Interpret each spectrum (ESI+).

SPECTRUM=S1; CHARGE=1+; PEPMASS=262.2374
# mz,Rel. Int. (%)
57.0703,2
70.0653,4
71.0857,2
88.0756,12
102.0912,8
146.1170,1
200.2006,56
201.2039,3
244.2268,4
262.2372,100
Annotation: Likely 2-[2-(2-hydroxyethoxy)ethyl-octylamino]ethanol, CCCCCCCCN(CCO)CCOCCO (C14H31NO3, [M+H]+). Class: Organonitrogen compounds. Estimated probability 0.70. Retention time: 3.7 min.
Structure candidates for C14H31NO3 [M+H]+, most likely first: 2-[2-(2-hydroxyethoxy)ethyl-octylamino]ethanol, CCCCCCCCN(CCO)CCOCCO: 70%; none of these: 30%
Assigned peaks: m/z 70.0653 C4H8N+; m/z 88.0756 C4H10NO+; m/z 102.0912 C5H12NO+; m/z 200.2006 C12H26NO+ (loss of C2H6O2); m/z 244.2268 C14H30NO2+ (loss of H2O); m/z 262.2372 precursor

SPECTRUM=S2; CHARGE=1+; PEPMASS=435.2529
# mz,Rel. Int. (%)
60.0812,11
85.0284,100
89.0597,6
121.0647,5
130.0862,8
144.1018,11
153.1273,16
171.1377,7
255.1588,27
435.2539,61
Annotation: Small ions: 171.1377 C10H19O2+, 153.1273 C10H17O+, 144.1018 C7H14NO2+, 130.0862 C6H12NO2+, 121.0647 C8H9O+, 89.0597 C4H9O2+, 85.0284 C4H5O2+, 60.0812 C3H10N+. Retention time: 3.7 min.

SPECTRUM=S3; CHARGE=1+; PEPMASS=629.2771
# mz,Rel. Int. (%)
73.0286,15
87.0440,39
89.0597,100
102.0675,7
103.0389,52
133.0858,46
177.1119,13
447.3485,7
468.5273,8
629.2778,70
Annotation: Tentative formulas, best first: C30H45O14+ 0.20. Small ions: 103.0389 C4H7O3+, 89.0597 C4H9O2+, 87.0440 C4H7O2+, 73.0286 C3H5O2+. Retention time: 3.8 min.

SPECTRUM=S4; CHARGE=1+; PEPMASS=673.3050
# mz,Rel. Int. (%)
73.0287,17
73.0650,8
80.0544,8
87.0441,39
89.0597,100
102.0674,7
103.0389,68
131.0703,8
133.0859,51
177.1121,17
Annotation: Tentative formulas, best first: C32H49O15+ 0.76. If right, neutral C32H48O15, [M+H]+. Under C32H49O15+: peaks explained: 177.1121 C8H17O4+, 131.0703 C6H11O3+, 103.0389 C4H7O3+, 89.0597 C4H9O2+, 87.0441 C4H7O2+, 73.0650 C4H9O+, 73.0287 C3H5O2+. Retention time: 3.8 min.

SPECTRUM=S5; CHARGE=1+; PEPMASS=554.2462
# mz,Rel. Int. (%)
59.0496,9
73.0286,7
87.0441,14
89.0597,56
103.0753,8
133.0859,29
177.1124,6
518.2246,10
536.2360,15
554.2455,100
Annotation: Tentative formulas, best first: C27H37N3NaO8+ 0.11. Precursor loses H2O to 536.2360, 2 H2O to 518.2246. Small ions: 103.0753 C5H11O2+, 89.0597 C4H9O2+, 87.0441 C4H7O2+, 73.0286 C3H5O2+, 59.0496 C3H7O+. Retention time: 3.9 min.

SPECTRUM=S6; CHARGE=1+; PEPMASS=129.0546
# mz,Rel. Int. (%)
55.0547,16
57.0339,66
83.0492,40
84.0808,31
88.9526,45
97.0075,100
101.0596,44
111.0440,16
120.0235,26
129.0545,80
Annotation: Precursor loses H2O to 111.0440, CO to 101.0596, CH2O2 to 83.0492, C2H2O3 to 55.0547. Small ions: 111.0440 C6H7O2+, 101.0596 C5H9O2+, 83.0492 C5H7O+, 57.0339 C3H5O+, 55.0547 C4H7+. Retention time: 3.9 min.

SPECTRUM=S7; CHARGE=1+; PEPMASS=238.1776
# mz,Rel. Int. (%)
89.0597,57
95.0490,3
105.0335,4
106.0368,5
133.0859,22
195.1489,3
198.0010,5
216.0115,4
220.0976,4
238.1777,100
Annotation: Best ion formula, uncertain: C12H25NNaO2+. This ion alone may not settle the call. Estimated probability 0.82. Retention time: 3.9 min.
Assigned peaks: m/z 95.0490 C6H7O+; m/z 238.1777 precursor

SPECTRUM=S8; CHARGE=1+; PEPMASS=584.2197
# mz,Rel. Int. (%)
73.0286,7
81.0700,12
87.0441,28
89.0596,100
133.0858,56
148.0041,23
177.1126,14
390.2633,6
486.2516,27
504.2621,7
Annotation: Small ions: 89.0596 C4H9O2+, 87.0441 C4H7O2+, 81.0700 C6H9+, 73.0286 C3H5O2+. Retention time: 3.9 min.

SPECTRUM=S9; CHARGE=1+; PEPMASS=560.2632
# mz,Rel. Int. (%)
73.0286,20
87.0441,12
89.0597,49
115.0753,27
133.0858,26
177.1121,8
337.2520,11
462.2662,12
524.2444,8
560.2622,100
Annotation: Tentative formulas, best first: C28H43NNaO7S+ 0.09. Small ions: 115.0753 C6H11O2+, 89.0597 C4H9O2+, 87.0441 C4H7O2+, 73.0286 C3H5O2+. Retention time: 4.0 min.

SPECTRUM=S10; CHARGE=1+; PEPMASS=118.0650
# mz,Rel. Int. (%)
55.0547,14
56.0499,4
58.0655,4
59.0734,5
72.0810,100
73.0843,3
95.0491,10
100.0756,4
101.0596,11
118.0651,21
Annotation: Best ion formula, uncertain: C8H8N+. The call may need more than this one scan. Some main peaks are unassigned, so the spectrum may be mixed. Retention time: 4.0 min.

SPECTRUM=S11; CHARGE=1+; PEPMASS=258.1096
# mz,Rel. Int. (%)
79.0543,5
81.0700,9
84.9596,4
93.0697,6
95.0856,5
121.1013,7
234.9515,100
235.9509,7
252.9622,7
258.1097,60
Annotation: The ion is C13H17NNaO3+. This ion alone may not settle the call. Some main peaks are unassigned, so the spectrum may be mixed. Retention time: 4.0 min.

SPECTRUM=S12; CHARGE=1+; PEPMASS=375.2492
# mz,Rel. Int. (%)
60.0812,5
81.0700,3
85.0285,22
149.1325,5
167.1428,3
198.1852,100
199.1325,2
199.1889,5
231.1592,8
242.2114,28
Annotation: Tentative formulas, best first: C18H35N2O6+ 0.26. Small ions: 85.0285 C4H5O2+, 60.0812 C3H10N+. Retention time: 4.0 min.

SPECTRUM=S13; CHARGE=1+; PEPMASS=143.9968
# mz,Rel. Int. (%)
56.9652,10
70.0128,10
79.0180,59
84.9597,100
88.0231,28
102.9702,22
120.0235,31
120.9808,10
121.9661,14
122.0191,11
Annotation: Likely inorganic or metal-containing ion. A better scan would help confirm this. Estimated probability 0.78. Retention time: 4.0 min.

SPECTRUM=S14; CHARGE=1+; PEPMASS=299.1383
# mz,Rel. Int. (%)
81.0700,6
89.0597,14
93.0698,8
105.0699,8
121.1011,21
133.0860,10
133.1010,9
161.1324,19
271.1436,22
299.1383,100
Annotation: Ion C17H19N2O3+, likely [M+H]+ of C17H18N2O3; structure open. A better scan would help confirm this. Estimated probability 0.75. Retention time: 4.0 min.
Assigned peaks: m/z 81.0700 C6H9+; m/z 93.0698 C7H9+; m/z 105.0699 C8H9+; m/z 121.1011 C9H13+; m/z 271.1436 C16H19N2O2+ (loss of CO); m/z 299.1383 precursor

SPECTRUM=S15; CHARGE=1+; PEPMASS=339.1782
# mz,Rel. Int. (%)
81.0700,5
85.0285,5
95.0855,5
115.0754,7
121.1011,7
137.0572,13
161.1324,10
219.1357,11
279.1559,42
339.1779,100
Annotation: Ion C16H28NaO6+, likely [M+Na]+ of C16H28O6; structure open. Estimated probability 0.74. Retention time: 4.1 min.
Assigned peaks: m/z 81.0700 C6H9+; m/z 85.0285 C4H5O2+; m/z 95.0855 C7H11+; m/z 115.0754 C6H11O2+; m/z 121.1011 C9H13+; m/z 137.0572 C6H10NaO2+; m/z 161.1324 C12H17+; m/z 219.1357 C12H20NaO2+; m/z 279.1559 C14H24NaO4+ (loss of C2H4O2); m/z 339.1779 precursor

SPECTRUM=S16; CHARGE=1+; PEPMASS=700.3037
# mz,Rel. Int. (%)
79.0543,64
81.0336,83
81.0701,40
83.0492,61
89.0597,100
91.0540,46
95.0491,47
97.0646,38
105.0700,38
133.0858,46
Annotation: Tentative formulas, best first: C29H50NO18+ 0.25. Small ions: 105.0700 C8H9+, 97.0646 C6H9O+, 95.0491 C6H7O+, 91.0540 C7H7+, 89.0597 C4H9O2+, 83.0492 C5H7O+, 81.0701 C6H9+, 81.0336 C5H5O+, 79.0543 C6H7+. Retention time: 4.1 min.

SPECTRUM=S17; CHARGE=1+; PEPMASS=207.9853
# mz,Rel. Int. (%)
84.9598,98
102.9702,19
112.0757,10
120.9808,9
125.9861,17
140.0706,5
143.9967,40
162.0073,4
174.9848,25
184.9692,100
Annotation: Likely inorganic or metal-containing ion. Estimated probability 0.80. Retention time: 4.1 min.

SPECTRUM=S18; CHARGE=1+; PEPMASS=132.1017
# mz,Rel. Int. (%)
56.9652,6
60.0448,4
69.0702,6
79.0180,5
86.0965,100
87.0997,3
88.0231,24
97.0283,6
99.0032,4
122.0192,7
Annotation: [M+H]+ of C6H13NO2; a weak lead is Leucine, CC(C)CC(N)C(=O)O or something close to it. Class: Carboxylic acids and derivatives. Estimated probability 0.50. Retention time: 4.1 min.
Structure candidates for C6H13NO2 [M+H]+, most likely first: Leucine, CC(C)CC(N)C(=O)O: 50%; Isoleucine, CCC(C)C(N)C(=O)O: 8%; Norleucine, CCCCC(N)C(=O)O: 3%; none of these: 39%
Assigned peaks: m/z 60.0448 C2H6NO+ (loss of C4H8O); m/z 69.0702 C5H9+ (loss of CH5NO2); m/z 86.0965 C5H12N+ (loss of CH2O2)

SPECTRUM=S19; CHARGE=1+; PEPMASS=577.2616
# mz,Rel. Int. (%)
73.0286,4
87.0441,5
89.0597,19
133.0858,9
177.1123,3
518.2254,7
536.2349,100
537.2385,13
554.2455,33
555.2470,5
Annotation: Small ions: 89.0597 C4H9O2+. Retention time: 4.1 min.

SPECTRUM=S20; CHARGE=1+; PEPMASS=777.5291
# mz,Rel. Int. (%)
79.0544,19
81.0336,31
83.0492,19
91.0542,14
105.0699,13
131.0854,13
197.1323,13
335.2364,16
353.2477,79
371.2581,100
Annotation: Best ion formula, uncertain: C48H73O8+. This ion alone may not settle the call. Estimated probability 0.61. Retention time: 4.1 min.
Assigned peaks: m/z 79.0544 C6H7+; m/z 81.0336 C5H5O+; m/z 83.0492 C5H7O+; m/z 91.0542 C7H7+; m/z 105.0699 C8H9+; m/z 131.0854 C10H11+; m/z 197.1323 C15H17+; m/z 335.2364 C24H31O+; m/z 353.2477 C24H33O2+; m/z 371.2581 C24H35O3+

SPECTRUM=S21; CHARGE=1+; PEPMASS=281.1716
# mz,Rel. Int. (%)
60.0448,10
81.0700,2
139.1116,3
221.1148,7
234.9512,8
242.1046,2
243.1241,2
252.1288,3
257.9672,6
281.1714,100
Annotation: Best ion formula, uncertain: C14H26NaO4+. A better scan would help confirm this. Retention time: 4.1 min.

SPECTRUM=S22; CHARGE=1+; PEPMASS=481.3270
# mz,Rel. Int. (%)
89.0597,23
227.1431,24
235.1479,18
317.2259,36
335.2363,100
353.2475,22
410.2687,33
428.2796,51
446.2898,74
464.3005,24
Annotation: Tentatively 7-oxo-glycodeoxycholate, CC(CCC(=O)NCC(=O)O)C1CCC2C3C(=O)CC4CC(O)CCC4(C)C3CC(O)C12C (C26H41NO6, [M+NH4]+). Class: Steroids and steroid derivatives. Estimated probability 0.60. Retention time: 4.2 min.
Structure candidates for C26H41NO6 [M+NH4]+, most likely first: 7-oxo-glycodeoxycholate, CC(CCC(=O)NCC(=O)O)C1CCC2C3C(=O)CC4CC(O)CCC4(C)C3CC(O)C12C: 60%; none of these: 40%
Assigned peaks: m/z 227.1431 C16H19O+; m/z 235.1479 C18H19+; m/z 317.2259 C24H29+; m/z 335.2363 C24H31O+; m/z 353.2475 C24H33O2+; m/z 410.2687 C26H36NO3+ (loss of H9NO3); m/z 428.2796 C26H38NO4+ (loss of 2 H2O + NH3); m/z 446.2898 C26H40NO5+ (loss of H2O + NH3); m/z 464.3005 C26H42NO6+ (loss of NH3)

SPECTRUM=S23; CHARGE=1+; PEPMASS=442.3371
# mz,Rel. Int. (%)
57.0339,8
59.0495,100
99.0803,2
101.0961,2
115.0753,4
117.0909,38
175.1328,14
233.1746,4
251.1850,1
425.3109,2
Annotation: Likely PPG (7), CC(O)COC(C)COC(C)COC(C)COC(C)COC(C)COC(C)CO (C21H44O8, [M+NH4]+). Class: Organooxygen compounds. Estimated probability 0.86. Retention time: 4.2 min.
Structure candidates for C21H44O8 [M+NH4]+, most likely first: PPG (7), CC(O)COC(C)COC(C)COC(C)COC(C)COC(C)COC(C)CO: 86%; CC(O)COCC(C)OCC(C)OCC(C)OCC(C)OCC(C)OCC(C)O: 3%; none of these: 11%
Assigned peaks: m/z 57.0339 C3H5O+; m/z 59.0495 C3H7O+; m/z 117.0909 C6H13O2+; m/z 175.1328 C9H19O3+; m/z 233.1746 C12H25O4+

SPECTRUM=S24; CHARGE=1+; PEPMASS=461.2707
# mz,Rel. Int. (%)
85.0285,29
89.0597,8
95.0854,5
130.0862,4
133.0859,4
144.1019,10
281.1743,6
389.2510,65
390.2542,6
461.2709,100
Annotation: Ion C21H42NaO9+, likely [M+Na]+ of C21H42O9; structure open. A better scan would help confirm this. Estimated probability 0.88. Retention time: 4.2 min.
Structure candidates for C21H42O9 [M+Na]+, most likely first: CCCCCCOCCOCCOCCOCCOCCOCCOCCC(=O)O: 31%; CC(O)COC(C)COC(C)COC(C)COC(C)COC(C)COCCC(=O)O: 14%; none of these: 55%
Assigned peaks: m/z 85.0285 C4H5O2+; m/z 89.0597 C4H9O2+; m/z 95.0854 C7H11+; m/z 389.2510 C18H38NaO7+ (loss of C3H4O2); m/z 461.2709 precursor

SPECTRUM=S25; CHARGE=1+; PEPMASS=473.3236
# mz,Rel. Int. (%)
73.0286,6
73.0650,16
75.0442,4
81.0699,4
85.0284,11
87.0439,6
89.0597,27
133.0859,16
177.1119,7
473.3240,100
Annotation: Ion C27H46NaO5+, likely [M+Na]+ of C27H46O5; structure open. A better scan would help confirm this. Estimated probability 0.84. Retention time: 4.2 min.
Assigned peaks: m/z 73.0286 C3H5O2+; m/z 73.0650 C4H9O+; m/z 75.0442 C3H7O2+; m/z 81.0699 C6H9+; m/z 85.0284 C4H5O2+; m/z 87.0439 C4H7O2+; m/z 473.3240 precursor

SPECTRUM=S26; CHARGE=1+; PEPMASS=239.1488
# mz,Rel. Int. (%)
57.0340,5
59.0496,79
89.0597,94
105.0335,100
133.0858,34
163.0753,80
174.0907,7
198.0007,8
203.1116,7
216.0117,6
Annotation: Tentatively pentaethylene glycol, OCCOCCOCCOCCOCCO (C10H22O6, [M+H]+). Estimated probability 0.52. Retention time: 4.2 min.
Structure candidates for C10H22O6 [M+H]+, most likely first: pentaethylene glycol, OCCOCCOCCOCCOCCO: 52%; none of these: 48%
Assigned peaks: m/z 57.0340 C3H5O+; m/z 59.0496 C3H7O+; m/z 89.0597 C4H9O2+; m/z 105.0335 C7H5O+

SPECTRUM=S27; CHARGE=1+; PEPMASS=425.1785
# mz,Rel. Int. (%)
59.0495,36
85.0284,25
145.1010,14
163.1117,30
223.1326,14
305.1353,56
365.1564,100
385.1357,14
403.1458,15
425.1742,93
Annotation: Tentative formulas, best first: C19H30NaO9+ 0.16. Precursor loses C2H4O2 to 365.1564. Small ions: 163.1117 C11H15O+, 145.1010 C11H13+, 85.0284 C4H5O2+, 59.0495 C3H7O+. Retention time: 4.2 min.

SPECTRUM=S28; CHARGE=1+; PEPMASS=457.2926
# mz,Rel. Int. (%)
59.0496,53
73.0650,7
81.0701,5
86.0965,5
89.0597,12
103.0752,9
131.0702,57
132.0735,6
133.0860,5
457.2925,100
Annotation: Tentative formulas, best first: C28H41O5+ 0.17. Small ions: 131.0702 C6H11O3+, 103.0752 C5H11O2+, 89.0597 C4H9O2+, 86.0965 C5H12N+, 81.0701 C6H9+, 73.0650 C4H9O+, 59.0496 C3H7O+. Retention time: 4.2 min.

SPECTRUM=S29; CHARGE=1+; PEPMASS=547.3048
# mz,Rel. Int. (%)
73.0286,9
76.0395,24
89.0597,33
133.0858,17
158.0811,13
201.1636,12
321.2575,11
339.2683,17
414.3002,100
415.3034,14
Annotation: The ion is C26H47N2O8S+. Class: Steroids and steroid derivatives. Estimated probability 0.92. Retention time: 4.2 min.
Assigned peaks: m/z 73.0286 C3H5O2+; m/z 76.0395 C2H6NO2+; m/z 89.0597 C4H9O2+; m/z 158.0811 C7H12NO3+; m/z 201.1636 C15H21+; m/z 339.2683 C24H35O+

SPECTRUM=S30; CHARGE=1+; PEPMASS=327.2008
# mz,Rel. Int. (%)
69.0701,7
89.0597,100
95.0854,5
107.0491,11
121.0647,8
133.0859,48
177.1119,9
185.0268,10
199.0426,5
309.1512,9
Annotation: Likely heptaethylene glycol, OCCOCCOCCOCCOCCOCCOCCO (C14H30O8, [M+H]+). Class: Organooxygen compounds. Estimated probability 0.82. Retention time: 4.2 min.
Structure candidates for C14H30O8 [M+H]+, most likely first: heptaethylene glycol, OCCOCCOCCOCCOCCOCCOCCO: 82%; none of these: 18%
Assigned peaks: m/z 69.0701 C5H9+; m/z 89.0597 C4H9O2+; m/z 95.0854 C7H11+; m/z 107.0491 C7H7O+; m/z 121.0647 C8H9O+; m/z 177.1119 C8H17O4+

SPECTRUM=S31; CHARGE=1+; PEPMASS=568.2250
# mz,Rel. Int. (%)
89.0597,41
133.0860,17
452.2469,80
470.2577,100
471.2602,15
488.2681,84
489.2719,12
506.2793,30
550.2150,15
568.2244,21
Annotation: Precursor loses H2O to 550.2150, SO3 to 488.2681. Small ions: 89.0597 C4H9O2+. Retention time: 4.2 min.

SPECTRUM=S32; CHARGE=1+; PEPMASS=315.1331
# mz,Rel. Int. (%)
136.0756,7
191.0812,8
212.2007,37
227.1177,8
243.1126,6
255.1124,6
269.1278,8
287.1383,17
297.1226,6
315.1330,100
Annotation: Best ion formula, uncertain: C17H19N2O4+. Estimated probability 0.53. Retention time: 4.3 min.
Assigned peaks: m/z 136.0756 C8H10NO+; m/z 191.0812 C10H11N2O2+; m/z 227.1177 C14H15N2O+ (loss of C3H4O3); m/z 243.1126 C14H15N2O2+ (loss of C3H4O2); m/z 255.1124 C15H15N2O2+ (loss of C2H4O2); m/z 269.1278 C16H17N2O2+ (loss of CH2O2); m/z 287.1383 C16H19N2O3+ (loss of CO); m/z 297.1226 C17H17N2O3+ (loss of H2O); m/z 315.1330 precursor

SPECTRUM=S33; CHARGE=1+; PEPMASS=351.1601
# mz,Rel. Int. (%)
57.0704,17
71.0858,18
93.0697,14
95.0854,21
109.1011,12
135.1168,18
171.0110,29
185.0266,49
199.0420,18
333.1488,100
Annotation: Best ion formula, uncertain: C17H28NaO4S+. This ion alone may not settle the call. Estimated probability 0.73. Retention time: 4.3 min.
Assigned peaks: m/z 57.0704 C4H9+; m/z 71.0858 C5H11+; m/z 93.0697 C7H9+; m/z 95.0854 C7H11+; m/z 109.1011 C8H13+; m/z 135.1168 C10H15+; m/z 171.0110 C7H7O3S+; m/z 185.0266 C8H9O3S+; m/z 199.0420 C9H11O3S+; m/z 333.1488 C17H26NaO3S+ (loss of H2O)

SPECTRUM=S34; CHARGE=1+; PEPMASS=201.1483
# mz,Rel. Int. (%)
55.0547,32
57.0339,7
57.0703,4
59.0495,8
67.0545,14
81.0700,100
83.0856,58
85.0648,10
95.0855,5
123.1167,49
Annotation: Ion C11H21O3+, likely [M+H]+ of C11H20O3; structure open. Estimated probability 0.88. Retention time: 4.3 min.
Assigned peaks: m/z 55.0547 C4H7+; m/z 57.0339 C3H5O+; m/z 57.0703 C4H9+; m/z 59.0495 C3H7O+; m/z 67.0545 C5H7+; m/z 81.0700 C6H9+; m/z 83.0856 C6H11+; m/z 85.0648 C5H9O+; m/z 95.0855 C7H11+; m/z 123.1167 C9H15+ (loss of C2H6O3)

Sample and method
Organism: Homo sapiens
MS platform: Q Exactive
Study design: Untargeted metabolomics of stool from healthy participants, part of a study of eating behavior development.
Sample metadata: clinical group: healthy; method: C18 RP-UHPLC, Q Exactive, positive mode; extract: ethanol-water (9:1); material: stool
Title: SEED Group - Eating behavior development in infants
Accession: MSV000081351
